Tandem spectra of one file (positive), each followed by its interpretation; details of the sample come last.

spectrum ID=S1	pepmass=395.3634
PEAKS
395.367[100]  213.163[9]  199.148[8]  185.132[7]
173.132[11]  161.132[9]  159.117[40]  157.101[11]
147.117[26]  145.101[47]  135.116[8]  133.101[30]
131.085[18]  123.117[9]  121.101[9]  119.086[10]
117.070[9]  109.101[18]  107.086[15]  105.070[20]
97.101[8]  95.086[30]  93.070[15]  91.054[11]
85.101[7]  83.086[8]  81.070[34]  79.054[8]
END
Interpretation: C29H47+; most likely C29H50O2 as [M+H-2H2O]+. No structure assigned. Class: Steroids and steroid derivatives. Estimated probability 0.85. Observed at 1055 s.
Peak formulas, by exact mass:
  79.054 C6H7+
  81.070 C6H9+
  83.086 C6H11+
  85.101 C6H13+
  91.054 C7H7+
  93.070 C7H9+
  95.086 C7H11+
  97.101 C7H13+
  105.070 C8H9+
  107.086 C8H11+
  109.101 C8H13+
  117.070 C9H9+
  119.086 C9H11+
  121.101 C9H13+
  123.117 C9H15+
  131.085 C10H11+
  133.101 C10H13+
  135.116 C10H15+
  145.101 C11H13+
  147.117 C11H15+
  157.101 C12H13+
  159.117 C12H15+
  161.132 C12H17+
  173.132 C13H17+
  185.132 C14H17+
  199.148 C15H19+
  213.163 C16H21+
  395.367 C29H47+ precursor

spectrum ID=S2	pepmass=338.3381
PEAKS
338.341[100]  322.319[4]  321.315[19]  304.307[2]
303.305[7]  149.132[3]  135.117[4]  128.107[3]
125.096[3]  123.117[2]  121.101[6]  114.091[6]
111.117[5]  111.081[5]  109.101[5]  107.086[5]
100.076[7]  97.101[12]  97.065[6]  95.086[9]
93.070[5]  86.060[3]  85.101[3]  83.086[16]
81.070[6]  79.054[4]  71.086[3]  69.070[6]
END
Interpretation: C22H44NO+; most likely C22H43NO as [M+H]+. No structure assigned. Class: Fatty Acyls. Estimated probability 0.96. Observed at 1064 s.
Peak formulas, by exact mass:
  69.070 C5H9+
  71.086 C5H11+
  79.054 C6H7+
  81.070 C6H9+
  83.086 C6H11+
  85.101 C6H13+
  86.060 C4H8NO+
  93.070 C7H9+
  95.086 C7H11+
  97.065 C6H9O+
  97.101 C7H13+
  100.076 C5H10NO+
  107.086 C8H11+
  109.101 C8H13+
  111.081 C7H11O+
  111.117 C8H15+
  114.091 C6H12NO+
  121.101 C9H13+
  123.117 C9H15+
  125.096 C8H13O+
  128.107 C7H14NO+
  135.117 C10H15+
  149.132 C11H17+
  303.305 C22H39+
  321.315 C22H41O+
  338.341 C22H44NO+ precursor

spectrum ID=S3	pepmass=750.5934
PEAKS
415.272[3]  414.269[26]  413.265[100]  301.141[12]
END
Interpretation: Ranked ion formulas (unconfirmed): C41H85NO8P+ 0.52. The first would be C41H84NO8P as [M+H]+. Assuming C41H85NO8P+: fragment formulas: 413.265 C19H42O7P+, 301.141 C11H26O7P+. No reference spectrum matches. Observed at 1071 s.

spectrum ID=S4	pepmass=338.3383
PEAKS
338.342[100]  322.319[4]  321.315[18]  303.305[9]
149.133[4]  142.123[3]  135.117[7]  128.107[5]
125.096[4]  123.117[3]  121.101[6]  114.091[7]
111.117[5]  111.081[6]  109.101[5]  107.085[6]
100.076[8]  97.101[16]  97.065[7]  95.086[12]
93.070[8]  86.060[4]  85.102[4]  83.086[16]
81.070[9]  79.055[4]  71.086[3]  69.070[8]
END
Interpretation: C22H44NO+; most likely C22H43NO as [M+H]+. No structure assigned. Class: Fatty Acyls. Estimated probability 0.96. Observed at 1078 s.
Peak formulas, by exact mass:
  69.070 C5H9+
  71.086 C5H11+
  79.055 C6H7+
  81.070 C6H9+
  83.086 C6H11+
  85.102 C6H13+
  86.060 C4H8NO+
  93.070 C7H9+
  95.086 C7H11+
  97.065 C6H9O+
  97.101 C7H13+
  100.076 C5H10NO+
  107.085 C8H11+
  109.101 C8H13+
  111.081 C7H11O+
  111.117 C8H15+
  114.091 C6H12NO+
  121.101 C9H13+
  123.117 C9H15+
  125.096 C8H13O+
  128.107 C7H14NO+
  135.117 C10H15+
  142.123 C8H16NO+
  149.133 C11H17+
  303.305 C22H39+
  321.315 C22H41O+
  338.342 C22H44NO+ precursor

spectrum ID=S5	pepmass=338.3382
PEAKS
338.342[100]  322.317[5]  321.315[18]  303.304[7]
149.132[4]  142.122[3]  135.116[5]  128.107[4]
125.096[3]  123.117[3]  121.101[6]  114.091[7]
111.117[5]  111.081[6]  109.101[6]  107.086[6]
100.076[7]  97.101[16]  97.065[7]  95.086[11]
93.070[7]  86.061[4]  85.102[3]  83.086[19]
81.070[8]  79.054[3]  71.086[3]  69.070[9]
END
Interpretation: C22H44NO+; most likely C22H43NO as [M+H]+. No structure assigned. Estimated probability 0.96. Observed at 1080 s.
Peak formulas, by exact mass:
  69.070 C5H9+
  71.086 C5H11+
  79.054 C6H7+
  81.070 C6H9+
  83.086 C6H11+
  85.102 C6H13+
  86.061 C4H8NO+
  93.070 C7H9+
  95.086 C7H11+
  97.065 C6H9O+
  97.101 C7H13+
  100.076 C5H10NO+
  107.086 C8H11+
  109.101 C8H13+
  111.081 C7H11O+
  111.117 C8H15+
  114.091 C6H12NO+
  121.101 C9H13+
  123.117 C9H15+
  125.096 C8H13O+
  128.107 C7H14NO+
  135.116 C10H15+
  142.122 C8H16NO+
  149.132 C11H17+
  303.304 C22H39+
  321.315 C22H41O+
  338.342 C22H44NO+ precursor

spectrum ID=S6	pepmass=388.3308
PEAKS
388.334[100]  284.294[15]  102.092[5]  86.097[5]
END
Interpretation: C23H47ClNO+; most likely C23H46ClNO as [M+H]+. No structure assigned. Class: Fatty Acyls. This scan alone may not settle the call. Estimated probability 0.91. Observed at 1084 s.
Chance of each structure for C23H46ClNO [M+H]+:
  CCCCCCCCCCCCCCCCCC(=O)NCCCCCCl (in silico): 20%
  not listed: 80%
Peak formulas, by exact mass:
  86.097 C5H12N+
  102.092 C5H12NO+
  284.294 C18H38NO+
  388.334 C23H47ClNO+ precursor

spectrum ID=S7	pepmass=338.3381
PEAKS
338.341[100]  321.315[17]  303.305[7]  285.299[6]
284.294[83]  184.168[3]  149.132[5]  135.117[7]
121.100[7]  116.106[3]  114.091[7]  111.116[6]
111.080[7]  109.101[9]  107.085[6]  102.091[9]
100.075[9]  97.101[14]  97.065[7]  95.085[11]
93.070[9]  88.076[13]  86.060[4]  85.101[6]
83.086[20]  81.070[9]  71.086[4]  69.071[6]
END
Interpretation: A weak lead: FA 22:1 amide, C22H43NO, [M+H]+. Estimated probability 0.68. Observed at 1085 s.
Peak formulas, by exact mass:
  69.071 C5H9+
  71.086 C5H11+
  81.070 C6H9+
  83.086 C6H11+
  85.101 C6H13+
  86.060 C4H8NO+
  88.076 C4H10NO+
  93.070 C7H9+
  95.085 C7H11+
  97.065 C6H9O+
  97.101 C7H13+
  100.075 C5H10NO+
  102.091 C5H12NO+
  107.085 C8H11+
  109.101 C8H13+
  111.080 C7H11O+
  111.116 C8H15+
  114.091 C6H12NO+
  116.106 C6H14NO+
  121.100 C9H13+
  135.117 C10H15+
  149.132 C11H17+
  284.294 C18H38NO+
  303.305 C22H39+
  321.315 C22H41O+
  338.341 C22H44NO+ precursor

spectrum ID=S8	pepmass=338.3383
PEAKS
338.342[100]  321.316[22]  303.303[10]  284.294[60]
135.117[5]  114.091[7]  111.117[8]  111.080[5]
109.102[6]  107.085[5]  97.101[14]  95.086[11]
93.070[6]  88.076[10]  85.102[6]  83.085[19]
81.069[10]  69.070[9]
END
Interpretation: C22H44NO+; most likely C22H43NO as [M+H]+. No structure assigned. Estimated probability 0.72. Observed at 1088 s.
Peak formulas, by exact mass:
  69.070 C5H9+
  81.069 C6H9+
  83.085 C6H11+
  85.102 C6H13+
  88.076 C4H10NO+
  93.070 C7H9+
  95.086 C7H11+
  97.101 C7H13+
  107.085 C8H11+
  109.102 C8H13+
  111.080 C7H11O+
  111.117 C8H15+
  114.091 C6H12NO+
  135.117 C10H15+
  284.294 C18H38NO+
  303.303 C22H39+
  321.316 C22H41O+
  338.342 C22H44NO+ precursor

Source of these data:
Mass spectrometer: impact
Run type: medium control
Medium: LB
Time: 48 h
Extract: ethyl acetate
Treatment: untreated control
Project: Burkholderia trimethoprim LB
Tags: Burkholderia, Trimethoprim
